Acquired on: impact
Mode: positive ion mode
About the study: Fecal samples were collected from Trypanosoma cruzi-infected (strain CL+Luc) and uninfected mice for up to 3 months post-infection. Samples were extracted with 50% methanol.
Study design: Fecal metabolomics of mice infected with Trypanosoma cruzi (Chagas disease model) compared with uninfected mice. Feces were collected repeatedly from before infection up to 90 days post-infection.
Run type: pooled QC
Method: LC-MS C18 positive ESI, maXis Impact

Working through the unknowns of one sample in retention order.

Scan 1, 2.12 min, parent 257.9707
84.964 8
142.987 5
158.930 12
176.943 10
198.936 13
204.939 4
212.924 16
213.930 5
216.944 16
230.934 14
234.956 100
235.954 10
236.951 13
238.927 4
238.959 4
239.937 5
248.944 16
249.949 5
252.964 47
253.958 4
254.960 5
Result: Likely inorganic or metal-containing ion. Confidence 0.80.

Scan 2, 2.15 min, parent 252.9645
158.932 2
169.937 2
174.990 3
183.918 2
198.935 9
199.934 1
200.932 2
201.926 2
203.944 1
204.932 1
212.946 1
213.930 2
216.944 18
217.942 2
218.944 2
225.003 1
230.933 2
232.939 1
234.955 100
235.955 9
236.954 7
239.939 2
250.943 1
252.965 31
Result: Likely inorganic or metal-containing ion. Confidence 0.80.

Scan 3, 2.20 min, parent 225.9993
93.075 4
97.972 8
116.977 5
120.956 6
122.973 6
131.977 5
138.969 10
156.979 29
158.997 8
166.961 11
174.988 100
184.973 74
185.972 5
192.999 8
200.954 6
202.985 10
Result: Likely inorganic or metal-containing ion. Confidence 0.80.

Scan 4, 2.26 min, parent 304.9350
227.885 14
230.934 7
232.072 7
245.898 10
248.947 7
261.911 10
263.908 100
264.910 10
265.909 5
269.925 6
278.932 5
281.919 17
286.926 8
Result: Likely inorganic or metal-containing ion. Confidence 0.80.

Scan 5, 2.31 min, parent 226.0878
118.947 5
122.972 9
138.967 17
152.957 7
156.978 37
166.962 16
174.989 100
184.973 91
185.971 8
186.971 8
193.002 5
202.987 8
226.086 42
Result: Likely inorganic or metal-containing ion. Confidence 0.80.

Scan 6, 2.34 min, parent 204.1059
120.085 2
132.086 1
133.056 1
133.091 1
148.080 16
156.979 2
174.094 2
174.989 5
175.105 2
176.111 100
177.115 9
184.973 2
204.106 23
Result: Candidate ion formulas, none certain: C9H18NO2S+, score 0.89. If right, neutral C9H17NO2S, [M+H]+. Under C9H18NO2S+: peaks explained: 176.111 C8H18NOS+, 148.080 C6H14NOS+. Precursor loses CO to 176.111.

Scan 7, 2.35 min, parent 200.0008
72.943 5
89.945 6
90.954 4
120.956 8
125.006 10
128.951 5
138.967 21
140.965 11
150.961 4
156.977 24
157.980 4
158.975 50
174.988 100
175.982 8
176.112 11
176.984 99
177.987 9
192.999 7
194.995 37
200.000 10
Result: Likely inorganic or metal-containing ion. Confidence 0.80.

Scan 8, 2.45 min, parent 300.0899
182.064 22
183.062 4
184.079 11
194.913 7
210.058 43 C13H8NO2+
210.095 42 C14H12NO+
211.062 4
211.097 3
212.111 37
212.923 9
213.113 4
214.921 3
230.933 23
238.090 100 C15H12NO2+
239.092 15
240.095 4
248.944 19
256.100 10 C15H14NO3+
257.103 3
260.914 3
261.914 3
266.955 10
269.921 7
282.079 49 C16H12NO4+
283.081 4
300.087 6 C16H14NO5+ precursor
Result: Ion C16H14NO5+, likely [M+H]+ of C16H13NO5; structure open. Confidence 0.86.

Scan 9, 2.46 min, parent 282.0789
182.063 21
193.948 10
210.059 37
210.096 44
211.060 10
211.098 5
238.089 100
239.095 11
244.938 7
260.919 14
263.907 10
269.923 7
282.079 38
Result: Best ion formula, uncertain: C16H12NO4+. Another ion of the same compound would help confirm this.

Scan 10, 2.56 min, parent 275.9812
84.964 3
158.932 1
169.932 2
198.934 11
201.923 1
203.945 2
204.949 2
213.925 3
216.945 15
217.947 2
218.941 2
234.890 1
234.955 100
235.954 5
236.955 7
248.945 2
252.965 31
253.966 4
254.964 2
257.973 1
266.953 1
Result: Likely inorganic or metal-containing ion. Confidence 0.80.

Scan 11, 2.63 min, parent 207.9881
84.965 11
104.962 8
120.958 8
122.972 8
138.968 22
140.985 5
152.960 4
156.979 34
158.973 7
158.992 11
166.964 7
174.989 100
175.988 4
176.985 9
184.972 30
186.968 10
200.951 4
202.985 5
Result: Likely inorganic or metal-containing ion. Confidence 0.80.

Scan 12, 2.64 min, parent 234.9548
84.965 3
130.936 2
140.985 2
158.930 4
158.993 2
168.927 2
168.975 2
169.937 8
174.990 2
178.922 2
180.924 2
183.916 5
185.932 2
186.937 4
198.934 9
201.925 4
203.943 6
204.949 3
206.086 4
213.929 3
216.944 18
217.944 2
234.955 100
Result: Likely inorganic or metal-containing ion. Confidence 0.80.

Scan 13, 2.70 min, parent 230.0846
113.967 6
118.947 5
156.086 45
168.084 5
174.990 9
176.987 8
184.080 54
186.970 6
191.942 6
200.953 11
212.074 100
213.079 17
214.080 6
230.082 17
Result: Best ion formula, uncertain: C13H12NO3+. This spectrum alone may not be enough to confirm it.

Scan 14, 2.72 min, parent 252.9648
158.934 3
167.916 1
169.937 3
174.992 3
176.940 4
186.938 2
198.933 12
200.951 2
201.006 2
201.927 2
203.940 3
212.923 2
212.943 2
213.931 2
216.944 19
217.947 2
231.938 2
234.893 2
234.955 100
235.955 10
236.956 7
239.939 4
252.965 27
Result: Likely inorganic or metal-containing ion. Confidence 0.80.

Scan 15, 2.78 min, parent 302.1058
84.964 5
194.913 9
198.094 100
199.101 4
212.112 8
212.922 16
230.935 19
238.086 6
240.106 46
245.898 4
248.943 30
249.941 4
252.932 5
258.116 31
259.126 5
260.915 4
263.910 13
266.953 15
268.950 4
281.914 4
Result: Candidate ion formulas, none certain: C16H16NO5+, score 0.15; C13H20NO5S+, score 0.09. Precursor loses CO2 to 258.116.

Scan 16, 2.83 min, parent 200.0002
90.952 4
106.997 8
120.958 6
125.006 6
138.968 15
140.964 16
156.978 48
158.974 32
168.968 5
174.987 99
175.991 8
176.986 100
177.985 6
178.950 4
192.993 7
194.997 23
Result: Likely inorganic or metal-containing ion. Confidence 0.80.
